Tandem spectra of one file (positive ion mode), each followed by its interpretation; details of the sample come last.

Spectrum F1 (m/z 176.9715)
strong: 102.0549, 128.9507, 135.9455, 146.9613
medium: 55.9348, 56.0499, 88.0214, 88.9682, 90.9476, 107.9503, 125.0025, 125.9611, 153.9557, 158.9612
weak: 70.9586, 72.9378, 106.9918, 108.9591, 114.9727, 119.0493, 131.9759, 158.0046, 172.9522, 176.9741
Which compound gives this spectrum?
Likely inorganic or metal-containing ion. Estimated probability 0.80. Retention 81 s.

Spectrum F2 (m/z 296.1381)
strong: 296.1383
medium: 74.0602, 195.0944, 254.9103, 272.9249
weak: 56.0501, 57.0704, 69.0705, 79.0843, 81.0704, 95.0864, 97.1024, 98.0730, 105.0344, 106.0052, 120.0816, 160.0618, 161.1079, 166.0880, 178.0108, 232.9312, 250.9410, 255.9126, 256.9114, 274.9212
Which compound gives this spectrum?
Fragments with one fitting formula: 120.0816 C8H10N+, 95.0864 C7H11+, 81.0704 C6H9+, 74.0602 C3H8NO+, 69.0705 C5H9+, 57.0704 C4H9+, 56.0501 C3H6N+. Formula: undetermined. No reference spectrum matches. Retention 81 s.

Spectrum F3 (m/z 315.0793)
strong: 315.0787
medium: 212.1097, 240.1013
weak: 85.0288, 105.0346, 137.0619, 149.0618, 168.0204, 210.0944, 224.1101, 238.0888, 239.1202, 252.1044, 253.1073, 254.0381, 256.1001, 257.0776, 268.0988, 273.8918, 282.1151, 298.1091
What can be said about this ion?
Ion formula C10H16N2NaO8+; adduct and structure open. This scan alone may not settle the call. Retention 81 s.

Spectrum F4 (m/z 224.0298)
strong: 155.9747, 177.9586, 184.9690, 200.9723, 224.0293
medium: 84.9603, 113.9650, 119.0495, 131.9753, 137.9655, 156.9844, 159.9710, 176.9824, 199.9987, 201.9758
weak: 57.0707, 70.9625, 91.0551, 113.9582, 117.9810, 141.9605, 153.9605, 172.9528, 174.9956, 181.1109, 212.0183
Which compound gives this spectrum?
Likely inorganic or metal-containing ion. Estimated probability 0.80. Retention 82 s.

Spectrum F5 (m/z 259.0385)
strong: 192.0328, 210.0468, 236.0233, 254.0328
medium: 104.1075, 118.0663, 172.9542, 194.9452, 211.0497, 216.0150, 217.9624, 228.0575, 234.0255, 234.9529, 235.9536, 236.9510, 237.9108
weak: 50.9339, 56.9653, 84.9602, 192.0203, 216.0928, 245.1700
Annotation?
Likely metal adduct ion. Estimated probability 0.66. Retention 82 s.

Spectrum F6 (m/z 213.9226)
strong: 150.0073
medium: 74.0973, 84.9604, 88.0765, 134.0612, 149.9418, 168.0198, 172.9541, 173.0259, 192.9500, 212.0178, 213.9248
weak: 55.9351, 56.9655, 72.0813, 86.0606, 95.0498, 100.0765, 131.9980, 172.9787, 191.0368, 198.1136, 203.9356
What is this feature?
Likely inorganic or metal-containing ion. This scan alone may not settle the call. Estimated probability 0.78. Retention 82 s.

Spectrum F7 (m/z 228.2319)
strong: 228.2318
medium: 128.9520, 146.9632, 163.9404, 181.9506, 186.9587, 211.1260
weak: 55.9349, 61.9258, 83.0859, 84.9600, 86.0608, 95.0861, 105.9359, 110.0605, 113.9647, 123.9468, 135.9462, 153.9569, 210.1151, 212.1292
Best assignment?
Likely inorganic or metal-containing ion. Estimated probability 0.80. Retention 84 s.

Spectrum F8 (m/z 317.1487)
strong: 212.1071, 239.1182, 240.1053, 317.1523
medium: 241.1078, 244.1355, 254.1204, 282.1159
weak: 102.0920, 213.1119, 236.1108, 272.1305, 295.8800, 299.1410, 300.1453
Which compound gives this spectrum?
Best ion formula, uncertain: C17H21N2O4+. Retention 84 s.

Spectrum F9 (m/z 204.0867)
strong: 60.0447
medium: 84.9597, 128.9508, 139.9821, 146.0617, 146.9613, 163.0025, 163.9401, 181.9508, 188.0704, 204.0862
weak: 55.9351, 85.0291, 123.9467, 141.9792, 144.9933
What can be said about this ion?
Best ion formula, uncertain: C8H14NO5+. Another ion of the same compound would help confirm this. Much of the strong signal is not assigned to this ion. Retention 85 s.

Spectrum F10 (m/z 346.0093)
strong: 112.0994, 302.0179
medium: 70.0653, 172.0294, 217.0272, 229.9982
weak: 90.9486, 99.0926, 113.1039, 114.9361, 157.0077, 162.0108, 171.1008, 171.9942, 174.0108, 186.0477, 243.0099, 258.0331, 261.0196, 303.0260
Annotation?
Losses from the precursor: CO2 to 302.0179. Fragments with one fitting formula: 99.0926 C5H11N2+, 70.0653 C4H8N+. Commonly read as 70.0653 (proline immonium), though other structures fit. Formula: undetermined. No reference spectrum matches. Retention 86 s.

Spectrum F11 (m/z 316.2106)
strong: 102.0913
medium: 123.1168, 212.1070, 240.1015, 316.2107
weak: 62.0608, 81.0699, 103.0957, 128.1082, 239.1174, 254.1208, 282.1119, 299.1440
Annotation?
Best ion formula, uncertain: C16H30NO5+. This scan alone may not settle the call. Estimated probability 0.74. Retention 87 s.
Peak formulas, by exact mass: 62.0608 C2H8NO+; 81.0699 C6H9+; 102.0913 C5H12NO+; 123.1168 C9H15+ (C7H15NO5 lost); 316.2107 precursor

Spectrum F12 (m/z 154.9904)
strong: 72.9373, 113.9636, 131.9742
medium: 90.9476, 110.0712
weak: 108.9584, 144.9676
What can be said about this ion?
Likely inorganic or metal-containing ion. Estimated probability 0.80. Retention 87 s.

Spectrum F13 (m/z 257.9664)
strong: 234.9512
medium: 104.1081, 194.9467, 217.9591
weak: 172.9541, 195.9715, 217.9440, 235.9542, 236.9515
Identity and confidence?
Likely inorganic or metal-containing ion. Estimated probability 0.80. Retention 87 s.

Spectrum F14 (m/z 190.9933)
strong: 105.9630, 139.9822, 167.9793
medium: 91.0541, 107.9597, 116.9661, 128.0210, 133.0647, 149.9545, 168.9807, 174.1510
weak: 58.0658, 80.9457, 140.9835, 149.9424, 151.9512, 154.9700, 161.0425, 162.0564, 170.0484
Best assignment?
Likely inorganic or metal-containing ion. Estimated probability 0.80. Retention 88 s.

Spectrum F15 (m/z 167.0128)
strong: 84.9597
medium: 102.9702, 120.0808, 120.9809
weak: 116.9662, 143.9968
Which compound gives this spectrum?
Likely inorganic or metal-containing ion. Estimated probability 0.80. Retention 88 s.

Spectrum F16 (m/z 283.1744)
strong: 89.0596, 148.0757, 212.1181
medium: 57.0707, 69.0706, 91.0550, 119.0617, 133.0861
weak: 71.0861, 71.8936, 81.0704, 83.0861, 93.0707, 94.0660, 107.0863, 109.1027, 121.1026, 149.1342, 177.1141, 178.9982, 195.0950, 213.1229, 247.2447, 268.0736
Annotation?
Likely Hexaethylene glycol, OCCOCCOCCOCCOCCOCCO (C12H26O7, [M+H]+). This scan alone may not settle the call. Estimated probability 0.78. Retention 89 s.
Peak formulas, by exact mass: 57.0707 C4H9+; 69.0706 C5H9+; 71.0861 C5H11+; 81.0704 C6H9+; 83.0861 C6H11+; 89.0596 C4H9O2+ (piece *CCOCCO); 91.0550 C7H7+ (C5H20O7 lost); 93.0707 C7H9+ (C5H18O7 lost); 107.0863 C8H11+ (C4H16O7 lost); 133.0861 C6H13O3+ (piece *CCOCCOCCO)
Ranked candidates for C12H26O7 [M+H]+: Hexaethylene glycol, OCCOCCOCCOCCOCCOCCO: 0.78; other: 0.22

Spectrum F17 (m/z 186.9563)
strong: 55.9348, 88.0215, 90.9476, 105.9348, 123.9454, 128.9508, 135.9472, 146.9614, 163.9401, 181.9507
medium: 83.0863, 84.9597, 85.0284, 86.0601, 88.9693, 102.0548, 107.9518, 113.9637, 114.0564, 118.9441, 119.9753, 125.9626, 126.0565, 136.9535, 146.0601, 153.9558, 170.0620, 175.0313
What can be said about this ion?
Likely inorganic or metal-containing ion. Estimated probability 0.80. Retention 89 s.

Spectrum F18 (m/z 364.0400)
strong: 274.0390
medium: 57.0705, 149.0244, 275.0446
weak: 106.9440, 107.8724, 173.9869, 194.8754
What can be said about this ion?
Fragments with one fitting formula: 57.0705 C4H9+. Candidate ion formulas, none certain: C15H11FN3O5S+ 0.87. If right, neutral C15H10FN3O5S, [M+H]+. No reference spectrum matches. Retention 89 s.

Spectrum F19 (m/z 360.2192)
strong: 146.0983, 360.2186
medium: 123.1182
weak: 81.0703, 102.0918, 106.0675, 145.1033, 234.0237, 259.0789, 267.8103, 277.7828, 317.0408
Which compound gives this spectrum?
Fragments with one fitting formula: 102.0918 C5H12NO+, 81.0703 C6H9+. Formula: undetermined. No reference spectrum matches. Retention 90 s.

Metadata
Organism: Homo sapiens
Instrument: Q Exactive
Preparation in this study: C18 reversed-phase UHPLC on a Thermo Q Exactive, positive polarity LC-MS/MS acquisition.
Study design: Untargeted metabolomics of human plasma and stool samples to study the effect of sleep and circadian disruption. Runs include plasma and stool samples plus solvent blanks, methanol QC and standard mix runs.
Material: blood plasma
Method: C18 RP-UHPLC, positive mode, Q Exactive
Study: ONR HumanStudy
Tags: Sleep
